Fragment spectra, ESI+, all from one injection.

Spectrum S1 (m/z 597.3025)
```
- 85.0320 : 667
- 95.0871 : 1714
- 97.1040 : 725
- 98.9866 : 2956
- 99.0784 : 552
- 107.0878 : 535
- 109.0998 : 1697 <C8H13+>
- 123.1167 : 898 <C9H15+>
- 129.0736 : 618
- 135.1178 : 651
- 137.1366 : 560
- 142.0655 : 527
- 149.1311 : 626 <C11H17+>
- 151.1454 : 815
- 155.0100 : 3938 <C3H8O5P+>
- 155.1193 : 593
- 170.0553 : 609
- 222.0863 : 543
- 245.2238 : 535 <C18H29+>
- 258.1587 : 593
- 261.0346 : 964 <C6H14O9P+>
- 263.2395 : 684
- 316.0019 : 502
- 319.2445 : 552 <C17H35O5+>
- 335.0681 : 700
- 337.2740 : 9999 <C21H37O3+>
- 338.2842 : 2693
- 480.1773 : 552
```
A weak lead: LPI 18:2, C27H49O12P, [M+H]+. RT = 6.2 min

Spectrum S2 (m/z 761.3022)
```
- 86.0965 : 1120 <C5H12N+>
- 110.0696 : 923
- 120.0812 : 591 <C8H10N+>
- 136.0748 : 489 <C8H10NO+>
- 171.1164 : 552 <C13H15+>
- 185.1023 : 465 <C7H13N4O2+>
- 187.1094 : 576
- 201.1212 : 781 <C9H17N2O3+>
- 212.1410 : 513 <C15H18N+>
- 243.1078 : 544
- 255.1273 : 544 <C7H19N4O6+>
- 299.0515 : 465
- 299.1378 : 9999 <C17H19N2O3+>
- 300.1416 : 1609
- 342.1057 : 489 <C17H16N3O5+>
- 354.6900 : 489
- 355.1689 : 576
- 370.1938 : 631 <C17H28N3O6+>
- 373.1864 : 497
- 382.7421 : 513
- 415.2133 : 521
- 427.1885 : 591
- 475.0865 : 489
- 475.1705 : 2082
- 476.1724 : 1159 <C20H30NO12+>
- 520.2623 : 465
- 631.3051 : 481
- 709.2660 : 513 <C35H41N4O12+>
```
C39H45N4O12+; most likely C39H44N4O12 as [M+H]+. No structure assigned. This scan alone may not settle the call. RT = 5.8 min.
Structure candidates for C39H44N4O12 [M+H]+, most likely first: Bilirubin glucuronide, C=CC1=C(C)C(=Cc2[nH]c(Cc3[nH]c(C=C4NC(=O)C(C)=C4C=C)c(C)c3CCC(=O)O)c(CCC(=O)OC3OC(C(=O)O)C(O)C(O)C3O)c2C)NC1=O: 0.23; mono(glucosyluronic acid)bilirubin, C=CC1=C(C)C(=Cc2[nH]c(Cc3[nH]c(C=C4NC(=O)C(C)=C4C=C)c(C)c3CCC(=O)OC3OC(C(=O)O)C(O)C(O)C3O)c(CCC(=O)O)c2C)NC1=O: 0.10; C=CC1=C(C)C(=Cc2[nH]c(Cc3[nH]c(C=C4NC(=O)C(C)=C4C=C)c(C)c3CCC(=O)O)c(CCC(=O)OC3C(O)OC(C(=O)O)C(O)C3O)c2C)NC1=O: 0.05; none of these: 0.62

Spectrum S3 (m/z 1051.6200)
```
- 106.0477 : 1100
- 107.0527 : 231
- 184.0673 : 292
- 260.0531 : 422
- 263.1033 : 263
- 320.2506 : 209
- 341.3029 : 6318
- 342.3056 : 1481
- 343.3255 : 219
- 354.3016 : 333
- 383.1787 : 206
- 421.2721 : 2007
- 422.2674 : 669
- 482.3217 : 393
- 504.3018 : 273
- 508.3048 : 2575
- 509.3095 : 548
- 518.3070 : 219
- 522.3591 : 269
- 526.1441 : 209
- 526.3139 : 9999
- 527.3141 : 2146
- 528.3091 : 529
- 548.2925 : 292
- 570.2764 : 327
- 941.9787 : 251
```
The ion is C48H97N2O18P2+. Much of the strong signal is not assigned to this ion. RT = 7.1 min

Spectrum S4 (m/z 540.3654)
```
- 86.0947 : 308
- 104.1069 : 4480 <C5H14NO+>
- 105.0714 : 222
- 125.0005 : 1651
- 146.9830 : 737 <C4H4O4P+>
- 184.0741 : 9999 <C12H10NO+>
- 185.0719 : 487
- 187.1523 : 277
- 199.0388 : 296
- 209.1277 : 216
- 240.0978 : 213
- 258.1089 : 728 <C8H21NO6P+>
- 483.2590 : 606
- 540.3612 : 722 <C26H55NO8P+ precursor>
```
C26H55NO8P+; most likely C26H54NO8P as [M+H]+. No structure assigned. Class: Glycerophospholipids. RT = 6.8 min

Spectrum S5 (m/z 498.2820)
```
- 81.0614 : 638
- 85.1005 : 544 <C6H13+>
- 88.0399 : 740 <C3H6NO2+>
- 95.0803 : 527
- 98.9815 : 1769
- 122.0005 : 553 <C2H5NO3P+>
- 134.0312 : 595
- 155.0085 : 2101
- 168.0110 : 536
- 173.0088 : 859
- 177.0910 : 578 <C11H13O2+>
- 184.0724 : 3623 <C5H15NO4P+>
- 185.0684 : 944
- 196.0329 : 493
- 257.2399 : 485
- 313.2712 : 9999 <C19H37O3+>
- 314.2753 : 2380
- 315.2729 : 833
- 326.2673 : 1752 <C19H36NO3+>
- 327.2684 : 612
- 395.2540 : 485 <C19H40O6P+>
```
A weak lead: LPS 16:0, C22H44NO9P, [M+H]+. RT = 6.5 min

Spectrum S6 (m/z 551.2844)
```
- 86.0944 : 576
- 121.0962 : 774
- 135.1018 : 694 <C6H15O3+>
- 136.0669 : 568
- 141.0241 : 766
- 151.0751 : 9999 <C9H11O2+>
- 152.0808 : 901
- 175.0716 : 3091
- 175.1519 : 694
- 176.1474 : 558
- 177.0887 : 856
- 191.1066 : 5620 <C12H15O2+>
- 193.1549 : 522
- 205.1211 : 1234 <C13H17O2+>
- 211.1752 : 829
- 217.0839 : 1954 <C13H13O3+>
- 221.1212 : 612
- 244.1432 : 685
- 259.1270 : 928
- 271.1791 : 612
- 291.0829 : 1090
- 339.2449 : 910
- 340.2390 : 604
- 391.1430 : 558
- 396.2758 : 532
```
Tentative composition C29H43O10+. This ion alone may not settle the call. RT = 5.8 min

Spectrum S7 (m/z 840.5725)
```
- 86.0971 : 306
- 104.1048 : 1924
- 143.1183 : 311
- 146.9812 : 2551
- 147.9930 : 335
- 164.9950 : 301
- 184.0697 : 474
- 313.2637 : 345
- 324.2371 : 335
- 480.2270 : 321
- 483.2469 : 1598 <C25H40O7P+>
- 484.2487 : 760
- 485.1476 : 434
- 485.2632 : 4682 <C25H42O7P+>
- 486.2600 : 922 <C24H41NO7P+>
- 487.2715 : 493
- 518.3117 : 478 <C29H44NO7+>
- 519.3201 : 360
- 542.3177 : 2995
- 543.3070 : 1066 <C28H48O8P+>
- 544.1823 : 350
- 544.2781 : 399
- 544.3342 : 9999
- 545.2765 : 306
- 545.3404 : 3310
- 546.3347 : 922 <C24H53NO10P+>
- 547.2251 : 399
- 749.3945 : 365
```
Tentative composition C46H83NO10P+. RT = 6.8 min

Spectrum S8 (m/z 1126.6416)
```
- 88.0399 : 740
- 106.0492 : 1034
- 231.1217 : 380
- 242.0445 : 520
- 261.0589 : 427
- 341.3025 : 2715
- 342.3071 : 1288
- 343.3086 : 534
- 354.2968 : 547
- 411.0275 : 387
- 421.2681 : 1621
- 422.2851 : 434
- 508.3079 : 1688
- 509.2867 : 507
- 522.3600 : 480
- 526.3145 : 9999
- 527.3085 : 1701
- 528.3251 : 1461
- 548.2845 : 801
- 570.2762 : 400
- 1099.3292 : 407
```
Fragments with one fitting formula: 106.0492 C3H8NO3+, 88.0399 C3H6NO2+. RT = 7.1 min

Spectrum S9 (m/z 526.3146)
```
- 79.0499 : 364
- 95.0864 : 2180
- 98.9835 : 997 <H4O4P+>
- 104.1065 : 697 <C5H14NO+>
- 109.1022 : 953
- 110.0890 : 435
- 113.1418 : 371
- 117.0957 : 435
- 121.1038 : 511
- 123.1188 : 377
- 129.1046 : 409
- 151.1429 : 377
- 173.0169 : 1227
- 177.1245 : 377
- 184.0714 : 3139 <C5H15NO4P+>
- 185.0782 : 665
- 232.0687 : 371
- 247.0459 : 396
- 267.2725 : 435
- 285.2743 : 1708
- 310.2975 : 403
- 337.2068 : 384
- 339.2817 : 1848
- 341.3034 : 9999 <C21H41O3+>
- 342.2286 : 448
- 342.3006 : 1911 <C20H40NO3+>
- 354.2958 : 1611
- 421.2698 : 454 <C21H42O6P+>
```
A weak lead: LPS 18:0, C24H48NO9P, [M+H]+. RT = 7.0 min

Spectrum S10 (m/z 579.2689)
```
- 104.0914 : 471
- 104.1043 : 565
- 113.0920 : 507
- 117.0698 : 500 <C9H9+>
- 119.0738 : 883
- 121.1035 : 644
- 129.0735 : 507
- 135.0740 : 521
- 143.0831 : 572
- 145.1006 : 825 <C11H13+>
- 146.9811 : 478 <C2H5NaO4P+>
- 155.0097 : 1115
- 169.1046 : 514
- 176.9926 : 7148 <C3H7NaO5P+>
- 184.0712 : 1398 <C9H12O4+•>
- 195.0018 : 9999 <C3H9NaO6P+>
- 196.0080 : 492
- 197.0029 : 579
- 269.0397 : 1991
- 357.0681 : 478 <C13H19NaO8P+>
- 385.2692 : 3127
- 386.2761 : 890
- 407.2523 : 1195
- 425.2671 : 1326
- 487.2249 : 1564
- 503.1735 : 804
- 505.2354 : 1398
- 579.2726 : 3252 <C28H45NaO9P+ precursor>
```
Likely the lipid LPG 22:6 (C28H45O9P, [M+Na]+). RT = 6.5 min

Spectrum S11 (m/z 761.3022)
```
- 87.0566 : 409
- 101.0754 : 515
- 102.0537 : 1171 <C4H8NO2+>
- 112.0864 : 459 <C5H10N3+>
- 115.0862 : 565 <C5H11N2O+>
- 125.0347 : 431 <C5H5N2O2+>
- 130.0882 : 409
- 136.0769 : 656
- 159.0778 : 438
- 173.0920 : 402 <C7H13N2O3+>
- 184.0755 : 1665 <C12H10NO+>
- 199.1070 : 494 <C9H15N2O3+>
- 215.1384 : 543 <C10H19N2O3+>
- 228.1368 : 431 <C15H18NO+>
- 230.0937 : 438
- 236.9972 : 473 <C5H5N2O9+>
- 238.1332 : 487 <C15H16N3+>
- 244.0960 : 790 <C14H14NO3+>
- 299.0916 : 691
- 299.1389 : 9999 <C17H19N2O3+>
- 300.1422 : 2541
- 339.2344 : 536
- 398.2135 : 438
- 475.1678 : 5097
- 476.1677 : 1362 <C27H26NO7+>
- 478.8026 : 438
- 500.2940 : 501
- 698.3522 : 409
```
Tentative composition C39H45N4O12+. RT = 5.8 min.
Structure candidates for C39H44N4O12 [M+H]+, most likely first: Bilirubin glucuronide, C=CC1=C(C)C(=Cc2[nH]c(Cc3[nH]c(C=C4NC(=O)C(C)=C4C=C)c(C)c3CCC(=O)O)c(CCC(=O)OC3OC(C(=O)O)C(O)C(O)C3O)c2C)NC1=O: 0.30; mono(glucosyluronic acid)bilirubin, C=CC1=C(C)C(=Cc2[nH]c(Cc3[nH]c(C=C4NC(=O)C(C)=C4C=C)c(C)c3CCC(=O)OC3OC(C(=O)O)C(O)C(O)C3O)c(CCC(=O)O)c2C)NC1=O: 0.12; C=CC1=C(C)C(=Cc2[nH]c(Cc3[nH]c(C=C4NC(=O)C(C)=C4C=C)c(C)c3CCC(=O)O)c(CCC(=O)OC3C(O)OC(C(=O)O)C(O)C3O)c2C)NC1=O: 0.08; none of these: 0.50

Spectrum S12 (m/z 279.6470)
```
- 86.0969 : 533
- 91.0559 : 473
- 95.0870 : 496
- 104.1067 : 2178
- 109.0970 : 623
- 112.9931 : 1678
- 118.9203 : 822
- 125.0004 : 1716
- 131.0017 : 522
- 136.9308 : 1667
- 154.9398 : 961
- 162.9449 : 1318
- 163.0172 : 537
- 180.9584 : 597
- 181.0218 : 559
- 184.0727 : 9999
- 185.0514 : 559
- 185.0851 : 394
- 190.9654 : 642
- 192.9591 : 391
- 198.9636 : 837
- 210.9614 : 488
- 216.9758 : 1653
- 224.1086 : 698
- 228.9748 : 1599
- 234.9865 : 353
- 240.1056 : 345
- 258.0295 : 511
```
Unknown. RT = 6.5 min

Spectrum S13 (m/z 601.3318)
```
- 98.9845 : 1078 <H4O4P+>
- 104.1049 : 333
- 109.1038 : 362
- 111.1195 : 423
- 155.0093 : 1367 <C3H8O5P+>
- 167.0592 : 206
- 184.0755 : 388
- 249.2552 : 243
- 261.0387 : 684 <C13H9O6+>
- 285.2788 : 240
- 317.0672 : 336
- 341.3020 : 9999 <C21H41O3+>
- 342.3073 : 2433
- 343.3109 : 429
```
Likely the lipid LPI 18:0 (C27H53O12P, [M+H]+). RT = 7.0 min

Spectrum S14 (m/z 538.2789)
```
- 129.1026 : 936
- 138.1249 : 422 <C7H17NNa+>
- 148.0039 : 9999 <C2H7NNaO3S+>
- 150.0049 : 761
- 159.0830 : 537 <C8H15OS+>
- 183.1104 : 548
- 185.0847 : 690
- 195.0834 : 454 <C11H15OS+>
- 209.1381 : 361
- 213.0908 : 389
- 226.1604 : 810
- 242.0864 : 400
- 276.1637 : 372
- 297.1901 : 394
- 373.2891 : 389
- 393.2331 : 394
- 394.2629 : 361
- 395.2475 : 942
- 410.2523 : 444
- 411.2466 : 1500
- 412.2459 : 591
- 415.1787 : 422 <C20H31O7S+>
- 484.2380 : 509
- 502.2563 : 1063
- 518.2424 : 372
- 520.2797 : 728
- 536.2392 : 405
- 538.2733 : 460 <C26H45NNaO7S+ precursor>
```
Likely Taurocholic acid, CC(CCC(=O)NCCS(=O)(=O)O)C1CCC2C3C(O)CC4CC(O)CCC4(C)C3CC(O)C12C or a close isomer (C26H45NO7S, [M+Na]+). Class: Steroids and steroid derivatives. RT = 4.4 min.
Structure candidates for C26H45NO7S [M+Na]+, most likely first: Taurocholic acid, CC(CCC(=O)NCCS(=O)(=O)O)C1CCC2C3C(O)CC4CC(O)CCC4(C)C3CC(O)C12C: 0.20; taurohyocholic acid, CC(CCC(=O)NCCS(=O)(=O)O)C1CCC2C3C(O)C(O)C4CC(O)CCC4(C)C3CCC12C: 0.13; CC(CCC(=O)NCCS(=O)(=O)O)C1CCC2C3(O)CCC4CC(O)CCC4(C)C3CC(O)C12C: 0.06; none of these: 0.61

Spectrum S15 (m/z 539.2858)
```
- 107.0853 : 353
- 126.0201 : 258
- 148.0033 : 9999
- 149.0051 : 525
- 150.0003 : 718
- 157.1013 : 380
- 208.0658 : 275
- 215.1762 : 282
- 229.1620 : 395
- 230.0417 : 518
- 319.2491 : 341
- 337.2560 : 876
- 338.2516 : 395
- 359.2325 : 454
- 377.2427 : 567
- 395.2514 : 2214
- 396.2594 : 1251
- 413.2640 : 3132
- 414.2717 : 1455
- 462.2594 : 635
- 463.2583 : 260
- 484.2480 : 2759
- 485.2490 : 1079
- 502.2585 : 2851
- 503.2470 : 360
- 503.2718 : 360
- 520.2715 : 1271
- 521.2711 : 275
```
Tentative composition C26H45NNaO7S+. What was isolated is the M+1 isotope of that ion. RT = 4.6 min

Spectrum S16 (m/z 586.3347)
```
- 83.0780 : 474
- 87.0592 : 665
- 98.0597 : 446 <C5H8NO+>
- 104.0540 : 580
- 107.0886 : 580
- 112.0784 : 439
- 118.1013 : 488
- 122.0594 : 1451 <C7H8NO+>
- 123.0633 : 524
- 140.0688 : 2080
- 145.1038 : 474
- 151.0819 : 495
- 158.0787 : 5454
- 159.0853 : 722
- 176.0921 : 3332 <C7H14NO4+>
- 177.0922 : 665
- 194.1006 : 1097 <C7H16NO5+>
- 213.1582 : 503
- 220.0358 : 1479 <C7H11NO5P+>
- 228.9716 : 495
- 294.0740 : 1055
- 313.2749 : 9999 <C22H35N+•>
- 314.2768 : 3022
- 339.2921 : 417
- 423.1775 : 587
- 518.2578 : 417
- 532.2994 : 1493 <C26H47NO8P+>
- 558.0187 : 693
```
Tentative composition C26H53NO11P+. This scan alone may not settle the call. RT = 6.5 min

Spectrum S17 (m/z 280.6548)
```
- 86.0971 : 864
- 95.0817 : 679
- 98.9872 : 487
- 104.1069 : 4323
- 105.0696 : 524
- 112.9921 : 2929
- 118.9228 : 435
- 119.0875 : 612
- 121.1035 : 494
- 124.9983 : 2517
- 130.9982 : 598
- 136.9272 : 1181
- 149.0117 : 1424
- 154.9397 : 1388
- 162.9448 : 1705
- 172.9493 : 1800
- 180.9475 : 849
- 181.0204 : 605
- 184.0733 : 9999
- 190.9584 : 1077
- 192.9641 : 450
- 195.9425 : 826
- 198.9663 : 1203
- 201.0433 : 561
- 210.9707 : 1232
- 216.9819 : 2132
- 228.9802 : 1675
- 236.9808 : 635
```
Unknown. RT = 6.8 min

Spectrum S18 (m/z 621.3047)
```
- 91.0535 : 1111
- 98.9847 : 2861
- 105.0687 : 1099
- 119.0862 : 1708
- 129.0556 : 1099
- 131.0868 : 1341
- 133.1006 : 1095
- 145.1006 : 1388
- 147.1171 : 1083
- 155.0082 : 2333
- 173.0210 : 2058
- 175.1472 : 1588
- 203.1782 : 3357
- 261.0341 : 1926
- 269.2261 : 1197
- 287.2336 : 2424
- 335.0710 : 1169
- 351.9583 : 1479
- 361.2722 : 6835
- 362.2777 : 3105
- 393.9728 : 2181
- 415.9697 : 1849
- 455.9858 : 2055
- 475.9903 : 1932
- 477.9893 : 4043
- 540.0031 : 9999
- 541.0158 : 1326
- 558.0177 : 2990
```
The ion is C29H50O12P+. RT = 6.2 min

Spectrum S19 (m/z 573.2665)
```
- 84.0457 : 856
- 110.0747 : 912
- 136.9519 : 735
- 174.0609 : 540
- 175.0799 : 549
- 187.0736 : 615 <C12H11O2+>
- 225.1469 : 540 <C13H21O3+>
- 230.1150 : 568
- 397.2352 : 9999
- 398.2382 : 2141
- 573.2661 : 1629 <C29H42NaO10+ precursor>
```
Tentative composition C29H42NaO10+. RT = 5.7 min

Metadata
Sample origin: Mus musculus
MS platform: maXis
Extract: methanol-water (7:3)
Treatment: gavage of Glycocholic acid
Method: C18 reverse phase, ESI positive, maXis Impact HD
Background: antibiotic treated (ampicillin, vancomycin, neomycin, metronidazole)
Health: healthy
Material: jejunum
Study: Antibiotic Mice All Tissue
